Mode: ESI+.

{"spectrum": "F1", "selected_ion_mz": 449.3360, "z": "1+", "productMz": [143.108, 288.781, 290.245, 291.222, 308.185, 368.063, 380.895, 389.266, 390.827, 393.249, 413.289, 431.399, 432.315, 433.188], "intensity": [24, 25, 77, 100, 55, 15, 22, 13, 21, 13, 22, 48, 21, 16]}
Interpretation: Tentative composition C26H45N2O4+. A better scan would help confirm this. tR 29.8 min.

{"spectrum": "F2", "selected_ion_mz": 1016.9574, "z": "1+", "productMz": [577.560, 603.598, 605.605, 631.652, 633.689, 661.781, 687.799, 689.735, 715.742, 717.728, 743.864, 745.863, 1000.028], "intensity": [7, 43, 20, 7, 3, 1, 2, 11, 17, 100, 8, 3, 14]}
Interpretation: Tentative composition C65H126NO6+. A better scan would help confirm this. tR 30.2 min.

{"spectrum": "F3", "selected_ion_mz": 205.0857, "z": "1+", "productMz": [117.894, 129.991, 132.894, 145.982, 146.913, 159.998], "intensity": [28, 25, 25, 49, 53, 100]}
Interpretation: Tentative composition C12H13O3+. A better scan would help confirm this. tR 30.3 min.

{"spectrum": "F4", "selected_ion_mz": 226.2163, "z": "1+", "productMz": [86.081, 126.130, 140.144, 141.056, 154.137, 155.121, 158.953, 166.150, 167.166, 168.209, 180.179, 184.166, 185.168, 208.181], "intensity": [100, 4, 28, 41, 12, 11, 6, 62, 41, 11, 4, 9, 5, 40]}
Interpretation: Tentative composition C14H28NO+. A better scan would help confirm this. Much of the strong signal is not assigned to this ion. tR 31.0 min.

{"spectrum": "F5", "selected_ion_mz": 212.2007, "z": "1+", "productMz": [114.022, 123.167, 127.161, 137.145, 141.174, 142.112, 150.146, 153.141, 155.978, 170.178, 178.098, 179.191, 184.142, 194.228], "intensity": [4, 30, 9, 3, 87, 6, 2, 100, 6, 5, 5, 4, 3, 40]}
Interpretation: Tentative composition C13H26NO+. A better scan would help confirm this. Much of the strong signal is not assigned to this ion. tR 31.1 min.

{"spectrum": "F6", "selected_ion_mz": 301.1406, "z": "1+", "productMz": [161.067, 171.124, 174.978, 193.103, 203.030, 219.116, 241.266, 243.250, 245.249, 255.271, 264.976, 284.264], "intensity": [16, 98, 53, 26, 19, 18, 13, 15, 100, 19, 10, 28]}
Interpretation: Tentative composition C16H22NaO4+. A better scan would help confirm this. tR 32.4 min.

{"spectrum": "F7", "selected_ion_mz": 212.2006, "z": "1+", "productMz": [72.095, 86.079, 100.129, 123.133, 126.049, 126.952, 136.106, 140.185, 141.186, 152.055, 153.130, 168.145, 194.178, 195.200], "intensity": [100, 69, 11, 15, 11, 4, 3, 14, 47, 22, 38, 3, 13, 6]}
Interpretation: Tentative composition C13H26NO+. A better scan would help confirm this. Much of the strong signal is not assigned to this ion. tR 29.9 min.

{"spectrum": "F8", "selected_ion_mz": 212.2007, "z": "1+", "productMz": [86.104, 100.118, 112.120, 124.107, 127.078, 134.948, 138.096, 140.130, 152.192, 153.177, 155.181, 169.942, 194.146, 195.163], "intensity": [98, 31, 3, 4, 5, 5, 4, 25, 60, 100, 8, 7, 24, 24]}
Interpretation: Tentative composition C13H26NO+. A better scan would help confirm this. Much of the strong signal is not assigned to this ion. tR 32.5 min.

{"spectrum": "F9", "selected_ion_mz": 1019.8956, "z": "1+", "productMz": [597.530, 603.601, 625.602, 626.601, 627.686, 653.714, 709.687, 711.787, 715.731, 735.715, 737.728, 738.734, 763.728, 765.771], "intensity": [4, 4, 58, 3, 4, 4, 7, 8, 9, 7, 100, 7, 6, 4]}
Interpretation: The ion is C65H120NaO6+. A better scan would help confirm this. tR 29.7 min.

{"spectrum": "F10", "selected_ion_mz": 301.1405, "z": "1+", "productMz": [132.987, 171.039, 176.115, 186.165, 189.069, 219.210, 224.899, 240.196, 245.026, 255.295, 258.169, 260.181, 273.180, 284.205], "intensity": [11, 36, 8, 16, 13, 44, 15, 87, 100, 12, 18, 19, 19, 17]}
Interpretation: Tentative composition C16H22NaO4+. A better scan would help confirm this. tR 33.6 min.

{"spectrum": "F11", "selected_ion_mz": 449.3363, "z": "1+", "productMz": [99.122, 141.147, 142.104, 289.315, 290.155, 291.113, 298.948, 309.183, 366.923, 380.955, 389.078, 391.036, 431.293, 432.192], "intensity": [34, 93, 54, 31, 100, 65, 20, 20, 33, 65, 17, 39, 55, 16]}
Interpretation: Tentative composition C26H45N2O4+. A better scan would help confirm this. Much of the strong signal is not assigned to this ion. tR 33.3 min.

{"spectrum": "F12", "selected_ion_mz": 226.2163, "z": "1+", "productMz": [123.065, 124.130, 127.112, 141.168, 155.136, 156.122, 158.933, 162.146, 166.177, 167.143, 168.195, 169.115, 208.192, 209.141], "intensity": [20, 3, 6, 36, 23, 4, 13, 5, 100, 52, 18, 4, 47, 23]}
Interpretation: Tentative composition C14H28NO+. A better scan would help confirm this. Much of the strong signal is not assigned to this ion. tR 32.0 min.

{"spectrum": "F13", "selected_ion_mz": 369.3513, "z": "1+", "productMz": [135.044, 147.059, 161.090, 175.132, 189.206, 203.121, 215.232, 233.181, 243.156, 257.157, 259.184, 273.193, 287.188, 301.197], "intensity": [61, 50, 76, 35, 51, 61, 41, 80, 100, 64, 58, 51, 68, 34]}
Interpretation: The ion is C27H45+. A better scan would help confirm this. Much of the strong signal is not assigned to this ion. tR 31.3 min.

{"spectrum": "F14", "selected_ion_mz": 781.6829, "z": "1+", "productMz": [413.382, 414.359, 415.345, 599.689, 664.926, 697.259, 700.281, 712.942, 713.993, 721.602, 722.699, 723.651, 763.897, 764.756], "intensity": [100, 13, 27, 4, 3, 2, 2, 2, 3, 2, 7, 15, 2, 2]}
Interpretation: Tentative composition C53H90NaO2+. This ion alone may not settle the call. Much of the strong signal is not assigned to this ion. tR 30.1 min.

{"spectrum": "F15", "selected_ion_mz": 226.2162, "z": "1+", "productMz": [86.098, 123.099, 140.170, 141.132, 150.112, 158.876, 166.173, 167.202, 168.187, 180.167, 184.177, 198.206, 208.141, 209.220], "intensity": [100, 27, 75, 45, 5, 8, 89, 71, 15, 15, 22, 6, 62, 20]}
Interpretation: Tentative composition C14H28NO+. A better scan would help confirm this. Much of the strong signal is not assigned to this ion. tR 30.1 min.

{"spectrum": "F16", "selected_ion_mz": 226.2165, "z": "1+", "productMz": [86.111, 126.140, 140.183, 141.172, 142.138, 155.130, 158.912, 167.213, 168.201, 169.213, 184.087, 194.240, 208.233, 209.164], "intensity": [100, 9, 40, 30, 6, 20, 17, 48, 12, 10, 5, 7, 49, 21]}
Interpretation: Tentative composition C14H28NO+. A better scan would help confirm this. Much of the strong signal is not assigned to this ion. tR 32.8 min.

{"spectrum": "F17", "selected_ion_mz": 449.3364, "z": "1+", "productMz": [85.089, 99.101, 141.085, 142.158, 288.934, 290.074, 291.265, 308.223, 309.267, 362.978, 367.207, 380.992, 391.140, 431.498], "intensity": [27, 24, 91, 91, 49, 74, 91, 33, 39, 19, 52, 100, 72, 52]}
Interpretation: Tentative composition C26H45N2O4+. A better scan would help confirm this. Much of the strong signal is not assigned to this ion. tR 31.9 min.

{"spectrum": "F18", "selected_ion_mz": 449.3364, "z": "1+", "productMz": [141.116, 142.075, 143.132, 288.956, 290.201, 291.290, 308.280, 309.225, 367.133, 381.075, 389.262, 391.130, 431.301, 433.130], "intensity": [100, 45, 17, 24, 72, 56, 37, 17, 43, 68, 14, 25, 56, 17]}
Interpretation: Tentative composition C26H45N2O4+. A better scan would help confirm this. tR 30.9 min.

{"spectrum": "F19", "selected_ion_mz": 995.8970, "z": "1+", "productMz": [577.567, 599.524, 600.548, 601.621, 627.640, 691.766, 711.688, 712.745, 713.680, 714.731, 717.703, 739.695, 740.810, 741.702], "intensity": [8, 100, 8, 8, 28, 10, 42, 3, 95, 10, 8, 84, 7, 8], "label": ["", "C36H71O6+", "", "", "", "C48H99O+", "C45H91O5+", "", "C48H89O3+", "", "", "C50H91O3+", "", ""]}
Interpretation: Tentative composition C65H119O6+. This ion alone may not settle the call. Confidence 0.68. tR 30.4 min.

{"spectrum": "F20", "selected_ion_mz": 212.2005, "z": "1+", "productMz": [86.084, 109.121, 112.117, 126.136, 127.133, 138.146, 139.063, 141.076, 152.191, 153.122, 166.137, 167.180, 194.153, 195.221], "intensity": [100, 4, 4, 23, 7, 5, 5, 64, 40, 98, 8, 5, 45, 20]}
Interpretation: Tentative composition C13H26NO+. Much of the strong signal is not assigned to this ion. tR 30.5 min.

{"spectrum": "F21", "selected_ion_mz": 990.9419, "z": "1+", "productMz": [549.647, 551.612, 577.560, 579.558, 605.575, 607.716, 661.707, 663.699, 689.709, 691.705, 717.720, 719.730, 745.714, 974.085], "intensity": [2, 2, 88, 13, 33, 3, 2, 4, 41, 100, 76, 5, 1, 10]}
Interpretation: The ion is C63H124NO6+. A better scan would help confirm this. tR 30.3 min.

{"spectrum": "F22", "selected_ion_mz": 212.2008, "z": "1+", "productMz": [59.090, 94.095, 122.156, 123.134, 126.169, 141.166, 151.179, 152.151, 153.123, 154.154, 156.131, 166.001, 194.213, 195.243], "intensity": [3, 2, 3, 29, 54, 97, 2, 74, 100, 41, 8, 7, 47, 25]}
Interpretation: Tentative composition C13H26NO+. A better scan would help confirm this. Much of the strong signal is not assigned to this ion. tR 31.9 min.

{"spectrum": "F23", "selected_ion_mz": 988.9254, "z": "1+", "productMz": [549.517, 575.529, 577.534, 579.490, 603.562, 605.608, 661.726, 663.680, 687.781, 689.701, 691.642, 715.707, 717.709, 971.892], "intensity": [1, 27, 19, 1, 36, 5, 2, 6, 7, 100, 11, 20, 34, 16], "label": ["", "C37H69NO3+•", "", "", "", "", "", "", "", "", "", "", "C48H93O3+", ""]}
Interpretation: Tentative composition C63H122NO6+. Confidence 0.81. tR 29.8 min.

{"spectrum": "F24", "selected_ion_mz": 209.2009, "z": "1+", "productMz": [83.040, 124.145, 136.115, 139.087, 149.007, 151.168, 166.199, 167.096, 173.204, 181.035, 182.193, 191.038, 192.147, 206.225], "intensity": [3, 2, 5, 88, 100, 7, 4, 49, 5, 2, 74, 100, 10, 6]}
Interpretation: The ion is C13H25N2+. A better scan would help confirm this. Much of the strong signal is not assigned to this ion. tR 30.1 min.

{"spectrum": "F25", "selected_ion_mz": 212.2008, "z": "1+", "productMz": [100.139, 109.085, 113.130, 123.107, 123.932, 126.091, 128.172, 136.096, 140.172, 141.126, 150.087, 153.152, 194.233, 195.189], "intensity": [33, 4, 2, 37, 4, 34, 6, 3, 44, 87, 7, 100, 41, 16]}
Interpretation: Tentative composition C13H26NO+. A better scan would help confirm this. tR 33.1 min.

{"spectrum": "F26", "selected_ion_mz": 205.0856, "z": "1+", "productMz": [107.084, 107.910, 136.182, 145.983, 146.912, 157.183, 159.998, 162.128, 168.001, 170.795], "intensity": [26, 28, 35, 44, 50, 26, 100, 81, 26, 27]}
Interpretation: Tentative composition C12H13O3+. A better scan would help confirm this. tR 29.9 min.

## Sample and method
Source: Homo sapiens
MS platform: LTQ Orbitrap Velos
Treatment: mock infection
Strain: Huh7 cell line
Time: 48 h post infection
Material: cultured cells (lipid extract)
Method: positive ion mode lipidomics, LC-MS/MS
Dataset: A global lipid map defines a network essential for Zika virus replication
Keywords: lipidomics, Zika virus
